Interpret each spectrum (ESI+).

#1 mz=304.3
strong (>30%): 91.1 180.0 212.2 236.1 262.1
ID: Tentative composition C21H38N+. Retention time: 11.9 min.

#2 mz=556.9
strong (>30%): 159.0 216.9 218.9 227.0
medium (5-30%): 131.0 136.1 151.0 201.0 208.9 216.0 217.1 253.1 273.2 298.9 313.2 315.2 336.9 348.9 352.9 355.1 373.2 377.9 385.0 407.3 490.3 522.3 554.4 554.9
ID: Likely inorganic or metal-containing ion. Estimated probability 0.65. Retention time: 12.2 min.

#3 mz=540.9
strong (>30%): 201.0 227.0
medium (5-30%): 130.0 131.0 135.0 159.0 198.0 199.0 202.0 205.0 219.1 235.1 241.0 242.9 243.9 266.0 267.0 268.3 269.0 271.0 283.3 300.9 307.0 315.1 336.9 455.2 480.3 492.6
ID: Likely inorganic or metal-containing ion. Estimated probability 0.65. Retention time: 12.3 min.

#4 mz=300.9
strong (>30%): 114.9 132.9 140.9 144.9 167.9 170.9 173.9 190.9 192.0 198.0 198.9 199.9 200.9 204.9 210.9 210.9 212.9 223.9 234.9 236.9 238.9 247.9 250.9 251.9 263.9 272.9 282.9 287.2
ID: Likely inorganic or metal-containing ion. Estimated probability 0.65. Retention time: 13.3 min.

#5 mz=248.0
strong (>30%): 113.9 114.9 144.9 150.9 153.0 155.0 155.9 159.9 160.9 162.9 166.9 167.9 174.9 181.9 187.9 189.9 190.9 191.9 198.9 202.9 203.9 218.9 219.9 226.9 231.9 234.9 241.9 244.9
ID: Likely inorganic or metal-containing ion. Estimated probability 0.65. Retention time: 13.4 min.

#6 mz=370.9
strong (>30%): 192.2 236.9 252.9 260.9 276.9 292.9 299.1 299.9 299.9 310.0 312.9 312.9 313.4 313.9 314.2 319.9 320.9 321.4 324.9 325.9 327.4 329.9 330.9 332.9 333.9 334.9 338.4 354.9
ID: Likely inorganic or metal-containing ion. Estimated probability 0.65. Retention time: 13.8 min.

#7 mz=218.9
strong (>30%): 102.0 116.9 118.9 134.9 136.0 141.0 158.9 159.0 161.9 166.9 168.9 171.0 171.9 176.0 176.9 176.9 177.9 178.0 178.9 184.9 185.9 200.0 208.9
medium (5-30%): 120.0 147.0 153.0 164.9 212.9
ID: Likely inorganic or metal-containing ion. Estimated probability 0.65. Retention time: 13.8 min.

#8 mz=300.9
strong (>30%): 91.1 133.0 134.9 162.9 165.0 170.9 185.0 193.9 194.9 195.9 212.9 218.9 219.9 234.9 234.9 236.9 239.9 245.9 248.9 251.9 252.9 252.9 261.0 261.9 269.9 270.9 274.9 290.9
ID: Likely inorganic or metal-containing ion. Estimated probability 0.65. Retention time: 13.9 min.

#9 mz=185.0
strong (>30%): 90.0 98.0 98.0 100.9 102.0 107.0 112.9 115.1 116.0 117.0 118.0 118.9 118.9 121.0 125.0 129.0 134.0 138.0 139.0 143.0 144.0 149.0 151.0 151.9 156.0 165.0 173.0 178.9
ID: Likely inorganic or metal-containing ion. Estimated probability 0.65. Retention time: 13.9 min.

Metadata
Species: Homo sapiens
Instrument: maXis
Sample metadata: method: Bruker maXis qTOF, positive mode, LC-MS/MS; extract: ethyl acetate then methanol; material: sputum; clinical group: cystic fibrosis
Title: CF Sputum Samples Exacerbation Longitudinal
Tags: cystic fibrosis, sputum
